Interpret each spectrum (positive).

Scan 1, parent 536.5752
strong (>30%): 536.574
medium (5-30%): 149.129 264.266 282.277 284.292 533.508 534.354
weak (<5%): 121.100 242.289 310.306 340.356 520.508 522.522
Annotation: Ion formula C36H74NO+; adduct and structure open. This scan alone may not settle the call. RT = 11.6 min

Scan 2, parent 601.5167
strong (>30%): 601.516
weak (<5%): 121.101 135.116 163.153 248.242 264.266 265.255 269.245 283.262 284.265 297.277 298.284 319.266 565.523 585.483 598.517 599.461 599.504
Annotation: Ion formula probably C37H70NaO4+. Another ion of the same compound would help confirm this. RT = 11.6 min

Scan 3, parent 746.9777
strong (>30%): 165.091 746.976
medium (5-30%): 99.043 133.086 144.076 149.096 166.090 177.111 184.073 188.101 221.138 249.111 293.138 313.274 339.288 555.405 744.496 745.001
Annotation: Low-mass fragments fit 144.076 C5H10N3O2+, 133.086 C6H13O3+. Commonly read as 133.086 (polyethylene glycol unit), though other structures fit. No confident formula. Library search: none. RT = 11.6 min

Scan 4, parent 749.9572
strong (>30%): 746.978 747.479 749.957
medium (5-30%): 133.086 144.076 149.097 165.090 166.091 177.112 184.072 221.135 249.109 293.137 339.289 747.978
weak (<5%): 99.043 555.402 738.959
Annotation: Low-mass fragments fit 149.097 C10H13O+, 144.076 C5H10N3O2+. No confident formula. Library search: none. RT = 11.6 min

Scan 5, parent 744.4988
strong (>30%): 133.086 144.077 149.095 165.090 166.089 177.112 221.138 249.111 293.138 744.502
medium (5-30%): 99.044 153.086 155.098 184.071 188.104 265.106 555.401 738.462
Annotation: Low-mass fragments fit 133.086 C6H13O3+. Commonly read as 133.086 (polyethylene glycol unit), though other structures fit. No confident formula. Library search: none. RT = 11.6 min

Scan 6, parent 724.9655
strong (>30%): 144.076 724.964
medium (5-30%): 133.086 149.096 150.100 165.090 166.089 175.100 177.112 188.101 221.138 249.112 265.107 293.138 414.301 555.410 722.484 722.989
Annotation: Low-mass fragments fit 149.096 C10H13O+, 144.076 C5H10N3O2+. No confident formula. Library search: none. RT = 11.6 min

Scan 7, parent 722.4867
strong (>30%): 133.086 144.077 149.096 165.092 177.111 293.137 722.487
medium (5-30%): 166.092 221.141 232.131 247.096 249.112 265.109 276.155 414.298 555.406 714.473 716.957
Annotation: Low-mass fragments fit 149.096 C10H13O+, 133.086 C6H13O3+. Commonly read as 133.086 (polyethylene glycol unit), though other structures fit. No confident formula. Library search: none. RT = 11.6 min

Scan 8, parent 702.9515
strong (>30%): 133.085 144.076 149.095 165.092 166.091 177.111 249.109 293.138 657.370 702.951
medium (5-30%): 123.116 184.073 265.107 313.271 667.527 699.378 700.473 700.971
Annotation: Low-mass fragments fit 165.092 C10H13O2+, 144.076 C5H10N3O2+. No confident formula. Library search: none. RT = 11.6 min

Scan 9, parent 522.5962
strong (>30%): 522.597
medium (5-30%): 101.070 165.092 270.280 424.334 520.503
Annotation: Ion formula probably C36H76N+. RT = 11.6 min

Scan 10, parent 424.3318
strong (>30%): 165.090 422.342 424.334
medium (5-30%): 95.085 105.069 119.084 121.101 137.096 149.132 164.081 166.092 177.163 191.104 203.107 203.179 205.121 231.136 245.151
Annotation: Low-mass fragments fit 149.132 C11H17+, 121.101 C9H13+, 105.069 C8H9+, 95.085 C7H11+. No confident formula. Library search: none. RT = 11.7 min

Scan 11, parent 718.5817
strong (>30%): 313.273 [C19H37O3+] 337.252 [C24H33O+] 556.529 [C34H70NO4+] 667.531 685.541 686.542
medium (5-30%): 209.130 255.173 [C18H23O+] 282.275 300.289 [C18H38NO2+] 314.276 319.242 [C24H31+] 338.254 538.515 [C34H68NO3+] 554.513 [C34H68NO4+] 555.515 [C38H67O2+] 557.530 668.532
Annotation: Ion formula probably C40H80NO9+. RT = 11.7 min

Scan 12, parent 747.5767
strong (>30%): 337.253 [C24H33O+] 339.289 [C21H39O3+] 340.294 693.545 [C45H73O5+ loss of 3 H2O] 711.555 [C45H75O6+ loss of 2 H2O] 712.561
medium (5-30%): 184.073 209.131 [C16H17+] 211.147 [C16H19+] 225.162 [C17H21+] 227.144 [C16H19O+] 295.204 [C21H27O+] 319.242 [C24H31+] 338.255 355.263 [C24H35O2+] 694.549 695.550 713.563
Annotation: C45H79O8+; most likely C45H78O8 as [M+H]+. No structure assigned. RT = 11.8 min.
Chance of each structure for C45H78O8 [M+H]+: CCCCCCCCC=CCCCCCCCC(=O)OC(CO)COC(=O)CCC(C)C1CCC2C3C(O)CC4CC(O)CCC4(C)C3CC(O)C12C (in silico): 0.12; CCCCCCCCC=CCCCCCCCC(=O)OCC(CO)OC(=O)CCC(C)C1CCC2C3C(O)CC4CC(O)CCC4(C)C3CC(O)C12C (in silico): 0.08; not listed: 0.80

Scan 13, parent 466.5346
strong (>30%): 466.536 [C32H68N+ precursor]
medium (5-30%): 242.282 [C16H36N+]
weak (<5%): 423.331
Annotation: Ion formula probably C32H68N+. This scan alone may not settle the call. RT = 11.8 min

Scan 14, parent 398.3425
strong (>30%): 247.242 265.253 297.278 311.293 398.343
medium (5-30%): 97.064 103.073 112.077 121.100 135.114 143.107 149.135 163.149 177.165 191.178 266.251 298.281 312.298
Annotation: Ion formula probably C27H44NO+. This scan alone may not settle the call. RT = 11.8 min

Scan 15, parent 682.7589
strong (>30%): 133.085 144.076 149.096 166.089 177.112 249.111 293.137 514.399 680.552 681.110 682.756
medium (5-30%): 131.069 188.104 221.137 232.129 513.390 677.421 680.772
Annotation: No confident formula. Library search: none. RT = 11.9 min

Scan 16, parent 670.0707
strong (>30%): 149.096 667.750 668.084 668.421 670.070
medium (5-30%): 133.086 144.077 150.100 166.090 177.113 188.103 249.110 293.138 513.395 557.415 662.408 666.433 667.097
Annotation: Low-mass fragments fit 133.086 C6H13O3+. Commonly read as 133.086 (polyethylene glycol unit), though other structures fit. No confident formula. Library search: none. RT = 11.9 min

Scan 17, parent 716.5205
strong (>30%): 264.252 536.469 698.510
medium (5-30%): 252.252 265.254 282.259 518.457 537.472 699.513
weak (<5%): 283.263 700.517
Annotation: Ion formula probably C39H75NO8P+. This scan alone may not settle the call. RT = 11.9 min

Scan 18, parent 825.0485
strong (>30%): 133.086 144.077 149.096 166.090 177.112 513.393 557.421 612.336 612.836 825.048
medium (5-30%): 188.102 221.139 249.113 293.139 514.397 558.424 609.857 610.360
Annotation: Low-mass fragments fit 149.096 C10H13O+, 133.086 C6H13O3+. Commonly read as 133.086 (polyethylene glycol unit), though other structures fit. No confident formula. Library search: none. RT = 12.0 min

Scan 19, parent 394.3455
strong (>30%): 394.346 [C28H44N+ precursor]
medium (5-30%): 134.097 [C9H12N+] 323.261 [C23H33N+•]
weak (<5%): 201.161 322.251 [C23H32N+ loss of C5H12]
Annotation: Tentatively DODPA, CC(C)(C)CC(C)(C)c1ccc(Nc2ccc(C(C)(C)CC(C)(C)C)cc2)cc1 or a related isomer (C28H43N, [M+H]+). RT = 12.1 min.
Chance of each structure for C28H43N [M+H]+: DODPA, CC(C)(C)CC(C)(C)c1ccc(Nc2ccc(C(C)(C)CC(C)(C)C)cc2)cc1: 0.47; CCCCCC(C)(C)c1ccc(Nc2ccc(C(C)(C)CCCCC)cc2)cc1: 0.16; CCC(C)(C)C(C)(C)c1ccc(Nc2ccc(C(C)(C)C(C)(C)CC)cc2)cc1: 0.07; CC(C)CCC(C)(C)c1ccc(Nc2ccc(C(C)(C)CC(C)(C)C)cc2)cc1: 0.03; not listed: 0.27

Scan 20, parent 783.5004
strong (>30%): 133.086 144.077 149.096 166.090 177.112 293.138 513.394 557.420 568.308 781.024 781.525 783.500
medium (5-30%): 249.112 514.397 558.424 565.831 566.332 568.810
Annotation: Low-mass fragments fit 149.096 C10H13O+, 133.086 C6H13O3+. Commonly read as 133.086 (polyethylene glycol unit), though other structures fit. No confident formula. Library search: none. RT = 12.1 min

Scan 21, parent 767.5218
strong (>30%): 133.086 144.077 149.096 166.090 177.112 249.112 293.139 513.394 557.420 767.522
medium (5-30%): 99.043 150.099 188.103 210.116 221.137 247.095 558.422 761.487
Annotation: No confident formula. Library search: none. RT = 12.1 min

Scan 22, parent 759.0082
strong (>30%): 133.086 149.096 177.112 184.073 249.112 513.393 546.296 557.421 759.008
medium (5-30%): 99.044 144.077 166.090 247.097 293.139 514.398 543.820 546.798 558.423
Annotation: Low-mass fragments fit 149.096 C10H13O+, 133.086 C6H13O3+. Commonly read as 133.086 (polyethylene glycol unit), though other structures fit. No confident formula. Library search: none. RT = 12.1 min

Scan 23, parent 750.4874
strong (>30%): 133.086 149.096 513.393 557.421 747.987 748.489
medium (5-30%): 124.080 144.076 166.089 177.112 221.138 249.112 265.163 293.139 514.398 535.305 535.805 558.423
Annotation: Low-mass fragments fit 149.096 C10H13O+, 144.076 C5H10N3O2+. No confident formula. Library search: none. RT = 12.1 min

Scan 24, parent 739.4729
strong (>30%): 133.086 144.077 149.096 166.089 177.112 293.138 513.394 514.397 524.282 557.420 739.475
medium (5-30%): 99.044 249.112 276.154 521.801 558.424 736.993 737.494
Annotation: Low-mass fragments fit 133.086 C6H13O3+. Commonly read as 133.086 (polyethylene glycol unit), though other structures fit. No confident formula. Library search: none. RT = 12.1 min

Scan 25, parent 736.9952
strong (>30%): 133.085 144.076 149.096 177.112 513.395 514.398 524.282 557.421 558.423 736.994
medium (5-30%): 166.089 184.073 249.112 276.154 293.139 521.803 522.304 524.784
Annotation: Low-mass fragments fit 149.096 C10H13O+. No confident formula. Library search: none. RT = 12.1 min

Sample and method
Species: Homo sapiens
Acquired on: maXis
Study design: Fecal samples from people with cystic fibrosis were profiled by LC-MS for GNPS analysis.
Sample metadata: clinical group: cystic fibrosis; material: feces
Data set: CF Fecal study
